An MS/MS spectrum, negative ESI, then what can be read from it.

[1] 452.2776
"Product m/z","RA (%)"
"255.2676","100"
Ion formula probably C21H43NO7P-. This scan alone may not settle the call. Retention 84.5 min. CE 35.

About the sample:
Listed for the study as a whole: Petroselinum crispum, blank sample
Mass spectrometer: LTQ-FT (Thermo Fisher Scientific)
Run details: organism: Petroselinum crispum; cultivar: Paramount; treatment: cultivation shelf grown, 34S labeled; tissue: shoot
Data set: LC-MS analysis of parsley
Accession: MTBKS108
